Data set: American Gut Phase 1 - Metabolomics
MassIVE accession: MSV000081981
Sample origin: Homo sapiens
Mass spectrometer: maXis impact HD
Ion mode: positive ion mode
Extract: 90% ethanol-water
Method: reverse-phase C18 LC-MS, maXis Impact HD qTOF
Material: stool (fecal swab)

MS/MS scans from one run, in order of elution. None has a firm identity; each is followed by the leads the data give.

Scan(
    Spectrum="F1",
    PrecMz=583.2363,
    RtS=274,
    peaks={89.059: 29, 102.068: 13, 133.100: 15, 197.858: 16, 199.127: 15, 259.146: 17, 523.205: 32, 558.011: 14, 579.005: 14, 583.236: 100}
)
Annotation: Best ion formula, uncertain: C26H40NaO13+. This scan alone may not settle the call.

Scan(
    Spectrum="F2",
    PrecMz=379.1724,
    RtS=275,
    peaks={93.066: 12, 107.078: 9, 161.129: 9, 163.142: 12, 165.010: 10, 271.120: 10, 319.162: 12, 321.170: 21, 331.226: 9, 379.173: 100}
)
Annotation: Best ion formula, uncertain: C20H27O7+. This scan alone may not settle the call.

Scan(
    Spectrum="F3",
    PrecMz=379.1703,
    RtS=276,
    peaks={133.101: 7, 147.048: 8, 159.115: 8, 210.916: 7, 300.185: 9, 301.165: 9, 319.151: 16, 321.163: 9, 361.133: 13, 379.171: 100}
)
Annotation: Best ion formula, uncertain: C18H28NaO7+. This scan alone may not settle the call.

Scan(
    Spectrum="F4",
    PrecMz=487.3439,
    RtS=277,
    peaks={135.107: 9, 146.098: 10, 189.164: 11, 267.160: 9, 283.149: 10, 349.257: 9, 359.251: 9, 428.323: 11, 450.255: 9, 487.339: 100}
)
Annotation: Best ion formula, uncertain: C30H47O5+. This scan alone may not settle the call.

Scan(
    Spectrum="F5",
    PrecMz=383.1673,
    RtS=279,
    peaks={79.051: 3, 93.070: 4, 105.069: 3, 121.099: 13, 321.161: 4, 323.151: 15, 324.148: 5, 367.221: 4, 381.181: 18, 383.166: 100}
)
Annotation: Best ion formula, uncertain: C17H28NaO8+.

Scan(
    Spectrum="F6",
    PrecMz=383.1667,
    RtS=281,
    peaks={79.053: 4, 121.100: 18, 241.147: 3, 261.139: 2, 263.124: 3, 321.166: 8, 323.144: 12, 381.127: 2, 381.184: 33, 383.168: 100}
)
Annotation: Best ion formula, uncertain: C17H28NaO8+. This scan alone may not settle the call. (p = 0.88).
Fragment ions: 121.100: C9H13+ | 263.124: C13H20NaO4+ | 321.166: C16H26NaO5+ (loss of CH2O3) | 323.144: C15H24NaO6+ (loss of C2H4O2) | 383.168: C17H28NaO8+ (precursor)

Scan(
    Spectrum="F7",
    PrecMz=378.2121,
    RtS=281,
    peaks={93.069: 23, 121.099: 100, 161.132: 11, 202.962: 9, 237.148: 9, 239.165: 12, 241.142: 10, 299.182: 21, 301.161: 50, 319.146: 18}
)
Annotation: Composition C17H32NO8+; not identified further. This scan alone may not settle the call. Much of the strong signal is not assigned to this ion.

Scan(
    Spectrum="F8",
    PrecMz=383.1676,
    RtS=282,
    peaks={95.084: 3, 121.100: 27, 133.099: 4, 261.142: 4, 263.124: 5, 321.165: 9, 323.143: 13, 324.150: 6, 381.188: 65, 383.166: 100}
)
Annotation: Likely formula C17H28O8 ([M+Na]+, ion C17H28NaO8+).

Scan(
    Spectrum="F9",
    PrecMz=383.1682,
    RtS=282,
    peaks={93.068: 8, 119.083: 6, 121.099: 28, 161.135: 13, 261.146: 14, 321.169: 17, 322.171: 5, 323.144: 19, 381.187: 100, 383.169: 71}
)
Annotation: Likely formula C17H28O8 ([M+Na]+, ion C17H28NaO8+).

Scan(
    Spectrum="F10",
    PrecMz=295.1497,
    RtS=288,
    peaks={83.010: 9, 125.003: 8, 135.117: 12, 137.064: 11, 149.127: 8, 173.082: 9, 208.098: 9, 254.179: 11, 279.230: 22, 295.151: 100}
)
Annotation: Best ion formula, uncertain: C14H24NaO5+. This scan alone may not settle the call.

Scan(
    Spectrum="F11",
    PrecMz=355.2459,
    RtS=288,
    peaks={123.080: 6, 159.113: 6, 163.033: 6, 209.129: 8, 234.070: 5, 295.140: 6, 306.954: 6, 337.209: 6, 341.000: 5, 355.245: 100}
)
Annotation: Best ion formula, uncertain: C18H36NaO5+. Another ion of the same compound would help confirm this.

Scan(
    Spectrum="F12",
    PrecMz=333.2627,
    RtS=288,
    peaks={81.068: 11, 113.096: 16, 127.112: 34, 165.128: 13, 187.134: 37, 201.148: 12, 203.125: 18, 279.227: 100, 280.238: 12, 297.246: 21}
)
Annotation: Best ion formula, uncertain: C18H37O5+.

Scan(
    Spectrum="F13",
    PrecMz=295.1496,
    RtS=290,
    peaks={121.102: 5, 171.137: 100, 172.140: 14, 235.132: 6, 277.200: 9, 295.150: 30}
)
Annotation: Best ion formula, uncertain: C14H24NaO5+. This scan alone may not settle the call. (p = 0.71).
Fragment ions: 121.102: C9H13+ | 171.137: C10H19O2+ | 235.132: C14H19O3+ (loss of H5NaO2) | 295.150: C14H24NaO5+ (precursor)

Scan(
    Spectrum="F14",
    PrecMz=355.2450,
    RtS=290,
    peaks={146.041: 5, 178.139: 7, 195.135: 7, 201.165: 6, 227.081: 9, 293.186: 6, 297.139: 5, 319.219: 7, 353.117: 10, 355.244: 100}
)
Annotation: Composition C18H36NaO5+; not identified further. Another ion of the same compound would help confirm this.

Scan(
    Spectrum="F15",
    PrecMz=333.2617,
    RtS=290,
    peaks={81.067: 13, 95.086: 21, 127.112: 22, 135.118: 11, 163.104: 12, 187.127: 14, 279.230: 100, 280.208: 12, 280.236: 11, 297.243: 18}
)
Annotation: Likely formula C18H36O5 ([M+H]+, ion C18H37O5+). This scan alone may not settle the call. (p = 0.77).
Fragment ions: 95.086: C7H11+ | 127.112: C8H15O+ | 279.230: C18H31O2+ (loss of 3 H2O) | 297.243: C18H33O3+ (loss of 2 H2O)
Possible structures for C18H36O5 [M+H]+ (probability): Isophloionolic acid, O=C(O)CCCCCCCC(O)C(O)CCCCCCCCO, p=0.06 | 9,10,12-trihydroxyoctadecanoic acid, CCCCCCC(O)CC(O)C(O)CCCCCCCC(=O)O, p=0.04 | 9,10,13-trihydroxystearic acid, CCCCCC(O)CCC(O)C(O)CCCCCCCC(=O)O, p=0.03 | not listed, p=0.87

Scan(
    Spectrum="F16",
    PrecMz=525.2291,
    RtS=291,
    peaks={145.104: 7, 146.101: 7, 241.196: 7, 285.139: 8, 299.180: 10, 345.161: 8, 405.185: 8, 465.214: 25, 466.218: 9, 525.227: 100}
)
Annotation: Best ion formula, uncertain: C24H38NaO11+. This scan alone may not settle the call.

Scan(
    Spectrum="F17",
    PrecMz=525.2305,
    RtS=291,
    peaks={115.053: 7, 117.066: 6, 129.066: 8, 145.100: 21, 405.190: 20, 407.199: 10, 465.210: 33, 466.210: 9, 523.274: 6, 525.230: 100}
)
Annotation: Best ion formula, uncertain: C24H38NaO11+. This scan alone may not settle the call.

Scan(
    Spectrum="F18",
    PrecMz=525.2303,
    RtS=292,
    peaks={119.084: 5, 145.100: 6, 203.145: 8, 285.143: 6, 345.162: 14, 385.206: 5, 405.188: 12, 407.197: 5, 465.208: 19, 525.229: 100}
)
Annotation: Composition C24H38NaO11+; not identified further. This scan alone may not settle the call.

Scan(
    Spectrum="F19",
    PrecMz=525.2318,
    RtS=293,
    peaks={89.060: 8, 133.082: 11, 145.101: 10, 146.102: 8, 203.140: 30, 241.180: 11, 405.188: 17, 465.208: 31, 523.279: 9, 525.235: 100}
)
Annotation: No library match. No formula scored well. Precursor loses C2H4O2 to 465.208. Fragments with one fitting formula: 145.101 C11H13+, 89.060 C4H9O2+.

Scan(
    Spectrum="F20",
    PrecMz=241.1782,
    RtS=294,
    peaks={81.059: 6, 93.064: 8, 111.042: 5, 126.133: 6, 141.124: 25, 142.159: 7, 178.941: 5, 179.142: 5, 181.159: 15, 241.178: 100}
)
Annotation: Best ion formula, uncertain: C14H25O3+. This scan alone may not settle the call.

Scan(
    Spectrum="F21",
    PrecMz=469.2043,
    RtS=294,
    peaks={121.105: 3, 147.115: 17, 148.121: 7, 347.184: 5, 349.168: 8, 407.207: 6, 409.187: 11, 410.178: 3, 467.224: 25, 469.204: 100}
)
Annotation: Best ion formula, uncertain: C21H34NaO10+. This scan alone may not settle the call.

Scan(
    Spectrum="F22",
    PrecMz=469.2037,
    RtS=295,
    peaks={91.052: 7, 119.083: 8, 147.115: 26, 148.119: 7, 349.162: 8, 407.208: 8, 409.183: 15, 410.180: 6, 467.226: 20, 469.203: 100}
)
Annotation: Best ion formula, uncertain: C21H34NaO10+. (p = 0.84).
Fragment ions: 409.183: C19H30NaO8+ (loss of C2H4O2) | 469.203: C21H34NaO10+ (precursor)

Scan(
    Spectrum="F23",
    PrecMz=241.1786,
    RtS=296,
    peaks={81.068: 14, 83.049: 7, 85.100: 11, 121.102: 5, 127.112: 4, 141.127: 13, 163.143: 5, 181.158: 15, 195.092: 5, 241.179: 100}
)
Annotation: Best ion formula, uncertain: C14H25O3+. This scan alone may not settle the call. (p = 0.76).
Fragment ions: 83.049: C5H7O+ | 121.102: C9H13+ | 127.112: C8H15O+ | 141.127: C9H17O+ | 181.158: C12H21O+ (loss of C2H4O2) | 241.179: C14H25O3+ (precursor)
Possible structures for C14H24O3 [M+H]+ (probability): CCCCCCCCC(=O)CC1CCC(=O)O1 (in silico), p=0.12 | not listed, p=0.88

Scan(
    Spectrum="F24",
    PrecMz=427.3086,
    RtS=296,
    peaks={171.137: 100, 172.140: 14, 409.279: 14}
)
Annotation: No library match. Ranked ion formulas (unconfirmed): C25H39N4O2+, score 0.19; C22H43N4O2S+, score 0.11.

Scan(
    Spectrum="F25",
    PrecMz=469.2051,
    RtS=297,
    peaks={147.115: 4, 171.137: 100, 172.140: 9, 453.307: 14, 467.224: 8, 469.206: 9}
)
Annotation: Best ion formula, uncertain: C21H34NaO10+. This scan alone may not settle the call.

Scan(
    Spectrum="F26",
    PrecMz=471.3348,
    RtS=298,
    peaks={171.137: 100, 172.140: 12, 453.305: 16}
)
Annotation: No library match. Ranked ion formulas (unconfirmed): C27H43N4O3+, score 0.11.

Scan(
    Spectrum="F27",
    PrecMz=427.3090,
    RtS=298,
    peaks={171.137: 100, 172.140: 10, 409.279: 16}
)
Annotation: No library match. Ranked ion formulas (unconfirmed): C25H39N4O2+, score 0.13.

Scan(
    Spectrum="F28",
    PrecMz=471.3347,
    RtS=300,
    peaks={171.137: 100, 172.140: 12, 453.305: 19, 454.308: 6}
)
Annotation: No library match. Ranked ion formulas (unconfirmed): C27H43N4O3+, score 0.13.

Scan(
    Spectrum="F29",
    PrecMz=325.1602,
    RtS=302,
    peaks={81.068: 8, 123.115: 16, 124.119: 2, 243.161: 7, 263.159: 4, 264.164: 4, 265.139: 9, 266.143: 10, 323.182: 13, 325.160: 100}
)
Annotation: Best ion formula, uncertain: C15H26NaO6+. This scan alone may not settle the call.

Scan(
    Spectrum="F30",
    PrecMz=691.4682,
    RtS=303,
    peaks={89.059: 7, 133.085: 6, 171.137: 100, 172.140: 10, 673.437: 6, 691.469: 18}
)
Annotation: [M+NH4]+ of C32H64O14; best candidate, uncertain: CCCCCCCC(=O)OCCOCCOCCOCCOCCOCCOCCOCCOCCOCCOCCOCCO. The selected precursor is its M+1 isotope peak. (p = 0.53)
